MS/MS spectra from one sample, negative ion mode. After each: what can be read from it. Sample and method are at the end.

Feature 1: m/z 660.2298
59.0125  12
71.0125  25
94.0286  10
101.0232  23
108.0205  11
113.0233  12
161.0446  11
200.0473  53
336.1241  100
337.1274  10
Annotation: Neutral losses: C12H20O10 to 336.1241. Small ions: 108.0205 C4H2N3O-. CE 27.5.

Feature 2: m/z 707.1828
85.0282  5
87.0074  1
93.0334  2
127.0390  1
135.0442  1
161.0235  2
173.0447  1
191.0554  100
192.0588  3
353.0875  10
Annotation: Best ion formula, uncertain: C32H35O18-. This spectrum alone may not be enough to confirm it. CE 27.5.

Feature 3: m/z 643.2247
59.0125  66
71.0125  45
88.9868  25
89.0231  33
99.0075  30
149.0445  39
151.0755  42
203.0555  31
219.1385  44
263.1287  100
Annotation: No confident match or formula. CE 27.5.

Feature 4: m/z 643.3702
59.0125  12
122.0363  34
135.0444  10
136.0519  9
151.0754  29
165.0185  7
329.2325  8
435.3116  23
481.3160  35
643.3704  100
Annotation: Small ions: 122.0363 C5H4N3O-. CE 27.5.

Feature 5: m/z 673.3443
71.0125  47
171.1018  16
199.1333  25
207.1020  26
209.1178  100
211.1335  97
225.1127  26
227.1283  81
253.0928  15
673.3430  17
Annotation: A weak lead: MGDG 24:4;O4, C33H54O14, [M-H]-. CE 27.5.

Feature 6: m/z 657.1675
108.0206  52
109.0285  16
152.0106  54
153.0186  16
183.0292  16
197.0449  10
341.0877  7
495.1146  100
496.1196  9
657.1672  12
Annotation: Neutral losses: C6H10O5 to 495.1146. Small ions: 108.0206 C4H2N3O-. CE 27.5.

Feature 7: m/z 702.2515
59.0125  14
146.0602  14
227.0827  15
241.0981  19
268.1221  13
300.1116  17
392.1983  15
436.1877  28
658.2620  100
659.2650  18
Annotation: Neutral losses: CO2 to 658.2620. CE 27.5.

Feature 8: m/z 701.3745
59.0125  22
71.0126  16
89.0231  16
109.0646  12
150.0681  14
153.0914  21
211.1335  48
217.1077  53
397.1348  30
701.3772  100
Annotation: No annotation. CE 27.5.

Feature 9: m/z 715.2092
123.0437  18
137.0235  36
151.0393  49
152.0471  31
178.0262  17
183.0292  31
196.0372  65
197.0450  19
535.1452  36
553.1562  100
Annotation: Neutral losses: C6H10O5 to 553.1562. Small ions: 152.0471 C6H6N3O2-. CE 27.5.

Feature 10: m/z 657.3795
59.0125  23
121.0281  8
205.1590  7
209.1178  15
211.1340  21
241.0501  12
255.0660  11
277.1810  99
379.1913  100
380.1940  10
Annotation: Best ion formula, uncertain: C41H53O7-. Estimated probability 0.57. CE 27.5.
Peak assignments: 209.1178 C12H17O3-; 211.1340 C12H19O3-; 241.0501 C14H9O4-; 255.0660 C15H11O4-; 277.1810 C17H25O3-; 379.1913 C24H27O4-

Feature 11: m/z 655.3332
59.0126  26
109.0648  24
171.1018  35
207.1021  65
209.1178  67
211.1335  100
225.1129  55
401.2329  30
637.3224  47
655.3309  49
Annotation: Ion C33H51O13-, likely [M-H]- of C33H52O13; structure open. Estimated probability 0.80. CE 27.5.
Peak assignments: 209.1178 C12H17O3-; 211.1335 C12H19O3-; 225.1129 C12H17O4-; 401.2329 C24H33O5-; 637.3224 C33H49O12-; 655.3309 precursor

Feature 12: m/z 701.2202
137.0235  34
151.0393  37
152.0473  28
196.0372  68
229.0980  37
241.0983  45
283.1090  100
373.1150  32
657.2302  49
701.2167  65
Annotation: Ranked ion formulas (unconfirmed): C33H28F3N10O5- (score 0.36, explains 96%). Small ions: 152.0473 C6H6N3O2-. CE 27.5.

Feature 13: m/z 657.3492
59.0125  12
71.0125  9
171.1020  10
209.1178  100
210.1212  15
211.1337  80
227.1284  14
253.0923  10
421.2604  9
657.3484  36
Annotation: Ion C33H53O13-, likely [M-H]- of C33H54O13; structure open. Estimated probability 0.71. CE 27.5.
Peak assignments: 209.1178 C12H17O3-; 211.1337 C12H19O3-; 227.1284 C12H19O4-; 421.2604 C24H37O6-; 657.3484 precursor

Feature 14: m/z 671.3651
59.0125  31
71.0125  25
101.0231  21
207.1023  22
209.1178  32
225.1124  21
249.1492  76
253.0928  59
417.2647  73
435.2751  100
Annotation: Ranked ion formulas (unconfirmed): C35H51N4O9- (score 0.09, explains 96%). CE 27.5.

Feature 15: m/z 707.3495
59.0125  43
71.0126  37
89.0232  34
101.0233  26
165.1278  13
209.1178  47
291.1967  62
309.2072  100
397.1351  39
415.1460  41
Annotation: Best ion formula, uncertain: C33H55O16-. Estimated probability 0.68. CE 27.5.
Peak assignments: 209.1178 C12H17O3-; 291.1967 C18H27O3-; 309.2072 C18H29O4-; 397.1351 C15H25O12-; 415.1460 C15H27O13-

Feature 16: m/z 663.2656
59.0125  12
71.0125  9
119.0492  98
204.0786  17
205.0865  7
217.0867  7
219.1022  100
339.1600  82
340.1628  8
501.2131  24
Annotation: Neutral losses: C6H10O5 to 501.2131, C12H20O10 to 339.1600. CE 27.5.

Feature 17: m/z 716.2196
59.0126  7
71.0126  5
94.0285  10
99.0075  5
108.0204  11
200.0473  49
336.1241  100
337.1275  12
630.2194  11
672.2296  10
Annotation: Neutral losses: C3H2O3 to 630.2194. Small ions: 108.0204 C4H2N3O-. CE 27.5.

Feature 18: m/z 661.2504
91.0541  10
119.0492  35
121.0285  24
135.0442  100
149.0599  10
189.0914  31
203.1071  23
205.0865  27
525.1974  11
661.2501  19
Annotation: Ranked ion formulas (unconfirmed): C27H42N4O13P- (score 0.08, explains 96%). CE 27.5.

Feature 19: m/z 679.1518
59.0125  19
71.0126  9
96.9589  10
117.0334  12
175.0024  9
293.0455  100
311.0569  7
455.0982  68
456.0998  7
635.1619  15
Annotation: Ion C30H31O18-, likely [M-H]- of C30H32O18; structure open. Estimated probability 0.80. CE 27.5.
Peak assignments: 293.0455 C17H9O5-; 311.0569 C17H11O6-; 455.0982 C23H19O10-; 635.1619 C29H31O16-
Candidates for C30H32O18 [M-H]-, with the chance of each: 14% O=C(O)CC(=O)OCC1OC(c2c(O)cc(O)c3c(=O)cc(-c4ccc(O)cc4)oc23)C(OC2OC(CO)C(O)C(O)C2O)C(O)C1O; 86% not listed

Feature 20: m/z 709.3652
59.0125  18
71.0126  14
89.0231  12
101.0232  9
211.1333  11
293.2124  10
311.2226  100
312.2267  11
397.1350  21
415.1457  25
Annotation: Best ion formula, uncertain: C33H57O16-. Estimated probability 0.56. CE 27.5.
Peak assignments: 293.2124 C18H29O3-; 311.2226 C18H31O4-; 397.1350 C15H25O12-; 415.1457 C15H27O13-

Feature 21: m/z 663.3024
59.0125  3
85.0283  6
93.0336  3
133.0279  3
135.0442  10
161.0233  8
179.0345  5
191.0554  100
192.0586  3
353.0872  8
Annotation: Unassigned. CE 27.5.

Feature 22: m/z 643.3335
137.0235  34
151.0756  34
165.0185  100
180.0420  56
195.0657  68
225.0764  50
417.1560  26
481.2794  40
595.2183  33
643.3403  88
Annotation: Unassigned. CE 27.5.

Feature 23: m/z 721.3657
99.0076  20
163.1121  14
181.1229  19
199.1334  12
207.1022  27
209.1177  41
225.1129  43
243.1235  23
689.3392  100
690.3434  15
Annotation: Ion C34H57O16-, likely [M-H]- of C34H58O16; structure open. Estimated probability 0.80. CE 27.5.
Peak assignments: 181.1229 C11H17O2-; 199.1334 C11H19O3-; 207.1022 C12H15O3-; 225.1129 C12H17O4-; 243.1235 C12H19O5-; 689.3392 C33H53O15-

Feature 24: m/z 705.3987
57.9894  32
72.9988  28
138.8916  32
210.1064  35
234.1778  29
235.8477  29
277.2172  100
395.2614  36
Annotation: Best ion formula, uncertain: C35H62O12P-. CE 27.5.

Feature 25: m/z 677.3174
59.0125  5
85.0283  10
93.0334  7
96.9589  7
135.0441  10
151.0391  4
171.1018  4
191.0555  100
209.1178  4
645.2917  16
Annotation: Ranked ion formulas (unconfirmed): C29H50N4O12P- (score 0.08, explains 91%). Neutral losses: CH4O to 645.2917. CE 27.5.

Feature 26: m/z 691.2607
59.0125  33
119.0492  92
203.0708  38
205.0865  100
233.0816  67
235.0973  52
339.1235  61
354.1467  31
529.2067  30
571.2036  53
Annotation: Best ion formula, uncertain: C34H43O15-. Estimated probability 0.86. CE 27.5.
Peak assignments: 203.0708 C12H11O3-; 205.0865 C12H13O3-; 233.0816 C13H13O4-; 235.0973 C13H15O4-; 339.1235 C20H19O5-; 571.2036 C26H35O14-

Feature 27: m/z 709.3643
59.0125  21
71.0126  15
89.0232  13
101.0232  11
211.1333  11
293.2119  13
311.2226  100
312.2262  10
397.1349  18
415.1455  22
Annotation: Best ion formula, uncertain: C33H57O16-. Estimated probability 0.56. CE 27.5.
Peak assignments: 293.2119 C18H29O3-; 311.2226 C18H31O4-; 397.1349 C15H25O12-; 415.1455 C15H27O13-

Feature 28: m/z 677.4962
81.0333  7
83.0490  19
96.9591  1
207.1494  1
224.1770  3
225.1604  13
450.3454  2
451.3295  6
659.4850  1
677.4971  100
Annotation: Best ion formula, uncertain: C36H65N6O6-. Estimated probability 0.81. CE 27.5.
Peak assignments: 81.0333 C3H3N3-•; 224.1770 C12H22N3O-; 225.1604 C12H21N2O2-; 450.3454 C24H44N5O3-; 451.3295 C24H43N4O4-; 677.4971 precursor

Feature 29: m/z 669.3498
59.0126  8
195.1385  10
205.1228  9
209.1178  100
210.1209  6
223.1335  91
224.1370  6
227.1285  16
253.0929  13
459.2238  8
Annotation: Best ion formula, uncertain: C34H53O13-. Estimated probability 0.56. CE 27.5.
Peak assignments: 195.1385 C12H19O2-; 209.1178 C12H17O3-; 223.1335 C13H19O3-; 227.1285 C12H19O4-; 253.0929 C9H17O8-; 459.2238 C22H35O10-

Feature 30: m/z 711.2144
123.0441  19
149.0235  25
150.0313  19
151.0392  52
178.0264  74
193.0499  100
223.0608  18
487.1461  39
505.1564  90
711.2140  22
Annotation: Small ions: 150.0313 C6H4N3O2-. CE 27.5.

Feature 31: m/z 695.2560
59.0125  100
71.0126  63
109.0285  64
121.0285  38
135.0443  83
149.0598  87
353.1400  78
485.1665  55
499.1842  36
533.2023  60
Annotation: Unknown. CE 27.5.

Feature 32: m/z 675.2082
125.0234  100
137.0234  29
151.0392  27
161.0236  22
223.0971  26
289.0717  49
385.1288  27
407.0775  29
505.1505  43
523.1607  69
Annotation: Ion C36H35O13-, likely [M-H]- of C36H36O13; structure open. CE 27.5.

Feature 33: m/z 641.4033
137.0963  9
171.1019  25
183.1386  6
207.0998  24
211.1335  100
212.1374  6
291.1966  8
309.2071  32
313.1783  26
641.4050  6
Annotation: No confident match or formula. CE 27.5.

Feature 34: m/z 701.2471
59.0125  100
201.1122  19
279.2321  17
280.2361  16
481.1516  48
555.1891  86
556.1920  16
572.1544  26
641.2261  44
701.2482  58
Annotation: Neutral losses: C2H4O2 to 641.2261, C6H10O4 to 555.1891. CE 27.5.

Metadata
Study organism: Artocarpus heterophyllus
Acquired on: Q Exactive
Title: Reference metabolome of Artocarpus heterophyllus, several tissues, redundant spectra removed
